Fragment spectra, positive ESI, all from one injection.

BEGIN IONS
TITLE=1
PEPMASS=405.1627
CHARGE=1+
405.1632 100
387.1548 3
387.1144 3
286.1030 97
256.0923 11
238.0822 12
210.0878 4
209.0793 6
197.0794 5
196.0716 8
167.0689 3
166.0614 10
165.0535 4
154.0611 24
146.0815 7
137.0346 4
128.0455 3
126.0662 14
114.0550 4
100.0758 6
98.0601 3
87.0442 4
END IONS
Ranked ion formulas (unconfirmed): C16H21N8O5+ 0.54. The first would be C16H20N8O5 as [M+H]+. Assuming C16H21N8O5+: fragments: 256.0923 C10H14N3O5+, 238.0822 C10H12N3O4+, 210.0878 C9H12N3O3+, 196.0716 C8H10N3O3+, 166.0614 C7H8N3O2+, 154.0611 C6H8N3O2+, 146.0815 C6H12NO3+, 126.0662 C5H8N3O+, 100.0758 C5H10NO+. It comes off at 3.0 min.

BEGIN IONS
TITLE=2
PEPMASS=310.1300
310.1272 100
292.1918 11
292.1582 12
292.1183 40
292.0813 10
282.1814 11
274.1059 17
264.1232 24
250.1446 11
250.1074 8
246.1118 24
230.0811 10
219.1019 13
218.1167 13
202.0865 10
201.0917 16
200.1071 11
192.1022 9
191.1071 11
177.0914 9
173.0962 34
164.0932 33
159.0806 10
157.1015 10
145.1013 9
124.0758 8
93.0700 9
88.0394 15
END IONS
Best ion formula, uncertain: C15H20NO6+. It comes off at 3.0 min.
Peak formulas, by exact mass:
- 310.1272 C15H20NO6+ precursor
- 292.1183 C15H18NO5+ (loss of H2O)
- 264.1232 C14H18NO4+ (loss of CH2O2)
- 250.1074 C13H16NO4+ (loss of C2H4O2)
- 246.1118 C14H16NO3+ (loss of CH2O2 + H2O)
- 230.0811 C13H12NO3+ (loss of C2H8O3)
- 219.1019 C13H15O3+ (loss of C2H5NO3)
- 218.1167 C13H16NO2+ (loss of C2H4O4)
- 202.0865 C12H12NO2+ (loss of C3H8O4)
- 201.0917 C13H13O2+ (loss of C2H7NO4)
- 200.1071 C13H14NO+ (loss of C2H6O5)
- 192.1022 C11H14NO2+ (loss of C4H6O4)
- 191.1071 C12H15O2+ (loss of C3H5NO4)
- 177.0914 C11H13O2+ (loss of C4H7NO4)
- 173.0962 C12H13O+ (loss of C3H7NO5)
- 159.0806 C11H11O+ (loss of C4H9NO5)
- 124.0758 C7H10NO+ (loss of C8H10O5)
- 93.0700 C7H9+
- 88.0394 C3H6NO2+

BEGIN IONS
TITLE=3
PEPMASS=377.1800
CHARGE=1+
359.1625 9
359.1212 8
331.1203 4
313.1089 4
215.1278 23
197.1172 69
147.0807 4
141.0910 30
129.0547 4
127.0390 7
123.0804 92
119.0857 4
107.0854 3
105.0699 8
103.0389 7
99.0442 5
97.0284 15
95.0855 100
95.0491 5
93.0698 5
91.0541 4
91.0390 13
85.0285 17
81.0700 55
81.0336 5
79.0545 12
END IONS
Best ion formula, uncertain: C17H29O9+. It comes off at 3.1 min.
Peak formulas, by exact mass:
- 215.1278 C11H19O4+ (loss of C6H10O5)
- 197.1172 C11H17O3+ (loss of C6H12O6)
- 141.0910 C8H13O2+
- 129.0547 C6H9O3+
- 127.0390 C6H7O3+
- 123.0804 C8H11O+
- 119.0857 C9H11+
- 105.0699 C8H9+
- 103.0389 C4H7O3+
- 99.0442 C5H7O2+
- 97.0284 C5H5O2+
- 95.0855 C7H11+
- 95.0491 C6H7O+
- 93.0698 C7H9+
- 91.0390 C3H7O3+
- 85.0285 C4H5O2+
- 81.0700 C6H9+
- 81.0336 C5H5O+
- 79.0545 C6H7+

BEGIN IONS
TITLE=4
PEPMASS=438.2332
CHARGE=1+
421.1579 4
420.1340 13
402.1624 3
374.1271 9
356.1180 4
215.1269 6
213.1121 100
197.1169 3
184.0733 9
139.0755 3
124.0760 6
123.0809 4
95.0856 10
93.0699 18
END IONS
Ranked ion formulas (unconfirmed): C19H36NO10+ 0.61. The first would be C19H32O10 as [M+NH4]+. Assuming C19H36NO10+: fragments: 215.1269 C11H19O4+, 213.1121 C11H17O4+, 95.0856 C7H11+, 93.0699 C7H9+. It comes off at 3.2 min.

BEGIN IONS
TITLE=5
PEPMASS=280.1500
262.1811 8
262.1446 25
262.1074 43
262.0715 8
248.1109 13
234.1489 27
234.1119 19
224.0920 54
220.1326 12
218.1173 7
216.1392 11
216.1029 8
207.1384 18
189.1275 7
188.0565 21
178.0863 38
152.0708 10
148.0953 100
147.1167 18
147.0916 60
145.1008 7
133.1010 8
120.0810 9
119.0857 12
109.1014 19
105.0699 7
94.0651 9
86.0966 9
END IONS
By mass alone: 120.0810 C8H10N+, 109.1014 C8H13+, 94.0651 C6H8N+, 86.0966 C5H12N+. It comes off at 3.2 min.

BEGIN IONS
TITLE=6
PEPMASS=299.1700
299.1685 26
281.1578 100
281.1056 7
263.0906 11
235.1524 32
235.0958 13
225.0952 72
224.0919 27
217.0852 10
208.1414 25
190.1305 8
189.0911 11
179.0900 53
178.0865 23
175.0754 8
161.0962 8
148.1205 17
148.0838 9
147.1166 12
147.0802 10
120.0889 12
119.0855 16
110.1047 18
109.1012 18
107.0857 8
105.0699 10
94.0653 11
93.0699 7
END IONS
By mass alone: 94.0653 C6H8N+, 93.0699 C7H9+. It comes off at 3.2 min.

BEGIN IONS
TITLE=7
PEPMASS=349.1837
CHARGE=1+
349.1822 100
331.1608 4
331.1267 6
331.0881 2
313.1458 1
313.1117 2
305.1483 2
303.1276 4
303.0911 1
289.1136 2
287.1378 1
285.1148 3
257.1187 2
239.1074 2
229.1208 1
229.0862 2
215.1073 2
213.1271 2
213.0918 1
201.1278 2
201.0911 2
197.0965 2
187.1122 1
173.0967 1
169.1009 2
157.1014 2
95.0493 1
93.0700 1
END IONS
Composition C14H30NaO8+; not identified further. This ion alone may not settle the call. It comes off at 3.3 min.

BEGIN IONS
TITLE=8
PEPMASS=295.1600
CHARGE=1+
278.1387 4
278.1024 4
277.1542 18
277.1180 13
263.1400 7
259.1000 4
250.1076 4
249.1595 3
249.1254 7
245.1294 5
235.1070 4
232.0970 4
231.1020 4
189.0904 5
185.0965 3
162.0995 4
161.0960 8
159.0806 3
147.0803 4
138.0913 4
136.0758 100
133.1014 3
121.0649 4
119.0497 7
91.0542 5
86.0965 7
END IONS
By mass alone: 136.0758 C8H10NO+, 91.0542 C7H7+, 86.0965 C5H12N+. It comes off at 3.3 min.

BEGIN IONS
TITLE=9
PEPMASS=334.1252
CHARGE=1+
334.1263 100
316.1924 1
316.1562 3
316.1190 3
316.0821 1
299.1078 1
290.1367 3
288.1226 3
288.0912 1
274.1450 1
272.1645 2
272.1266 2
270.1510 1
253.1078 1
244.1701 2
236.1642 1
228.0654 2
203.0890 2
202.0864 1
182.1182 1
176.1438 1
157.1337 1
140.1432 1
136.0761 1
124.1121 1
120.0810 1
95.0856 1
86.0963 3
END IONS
Losses from the precursor: CO2 to 290.1367. By mass alone: 140.1432 C9H18N+, 136.0761 C8H10NO+, 124.1121 C8H14N+, 120.0810 C8H10N+, 95.0856 C7H11+, 86.0963 C5H12N+. It comes off at 3.3 min.

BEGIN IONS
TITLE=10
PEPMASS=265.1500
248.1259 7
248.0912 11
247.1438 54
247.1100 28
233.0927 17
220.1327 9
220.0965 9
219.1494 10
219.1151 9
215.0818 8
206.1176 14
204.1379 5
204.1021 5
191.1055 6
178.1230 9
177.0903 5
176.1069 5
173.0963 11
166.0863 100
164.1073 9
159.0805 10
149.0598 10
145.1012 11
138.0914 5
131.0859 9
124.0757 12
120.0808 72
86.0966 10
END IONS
By mass alone: 120.0808 C8H10N+, 86.0966 C5H12N+. It comes off at 3.3 min.

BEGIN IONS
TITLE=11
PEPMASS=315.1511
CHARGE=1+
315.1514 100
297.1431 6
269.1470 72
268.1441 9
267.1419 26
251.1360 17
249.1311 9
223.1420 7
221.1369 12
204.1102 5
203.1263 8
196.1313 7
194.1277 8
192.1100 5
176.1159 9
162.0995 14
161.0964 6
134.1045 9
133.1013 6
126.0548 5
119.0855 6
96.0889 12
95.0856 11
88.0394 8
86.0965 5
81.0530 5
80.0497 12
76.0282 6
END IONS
Losses from the precursor: CH2O2 to 269.1470, CH2O2 + H2O to 251.1360. By mass alone: 119.0855 C9H11+, 95.0856 C7H11+, 88.0394 C3H6NO2+, 86.0965 C5H12N+, 80.0497 C5H6N+. It comes off at 3.3 min.

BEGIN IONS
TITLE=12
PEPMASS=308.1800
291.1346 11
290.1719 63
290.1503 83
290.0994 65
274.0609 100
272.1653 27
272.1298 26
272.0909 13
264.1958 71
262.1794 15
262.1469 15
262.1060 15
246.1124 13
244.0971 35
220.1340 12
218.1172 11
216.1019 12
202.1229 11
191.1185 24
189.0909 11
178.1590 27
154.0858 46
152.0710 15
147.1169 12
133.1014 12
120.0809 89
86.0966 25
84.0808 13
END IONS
By mass alone: 147.1169 C11H15+, 120.0809 C8H10N+, 86.0966 C5H12N+, 84.0808 C5H10N+. It comes off at 3.3 min.

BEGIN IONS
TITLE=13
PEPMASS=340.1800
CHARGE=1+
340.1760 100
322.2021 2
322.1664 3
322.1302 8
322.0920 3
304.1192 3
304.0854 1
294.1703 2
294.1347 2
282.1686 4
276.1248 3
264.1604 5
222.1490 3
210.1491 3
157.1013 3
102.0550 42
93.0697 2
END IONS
Reads as calcium adduct ion (CaC16H30NO4+). It comes off at 3.3 min.

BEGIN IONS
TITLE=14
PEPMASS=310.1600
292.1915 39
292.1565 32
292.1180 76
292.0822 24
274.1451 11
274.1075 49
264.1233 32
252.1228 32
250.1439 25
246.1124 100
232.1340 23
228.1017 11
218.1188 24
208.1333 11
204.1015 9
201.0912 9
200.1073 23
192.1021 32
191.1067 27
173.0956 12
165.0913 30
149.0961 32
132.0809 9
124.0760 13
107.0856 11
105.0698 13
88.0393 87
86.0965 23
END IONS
Reads as calcium adduct ion (CaC11H30N2O3S+). It comes off at 3.3 min.

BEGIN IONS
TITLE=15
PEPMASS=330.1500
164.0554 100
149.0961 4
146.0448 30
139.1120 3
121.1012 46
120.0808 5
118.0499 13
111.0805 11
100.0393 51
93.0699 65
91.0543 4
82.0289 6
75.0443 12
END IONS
By mass alone: 146.0448 C5H8NO4+, 120.0808 C8H10N+, 118.0499 C4H8NO3+, 111.0805 C7H11O+, 100.0393 C4H6NO2+, 93.0699 C7H9+, 82.0289 C4H4NO+, 75.0443 C3H7O2+. It comes off at 3.3 min.

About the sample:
Source given for the study: environmental samples
Instrument: Q Exactive
Sample: material: seawater dissolved organic matter; latitude and longitude as deposited: 34.85 N, 121.58 W; method: C18 reverse phase, positive ESI, Q Exactive; extract: PPL solid-phase extraction, methanol elution
Data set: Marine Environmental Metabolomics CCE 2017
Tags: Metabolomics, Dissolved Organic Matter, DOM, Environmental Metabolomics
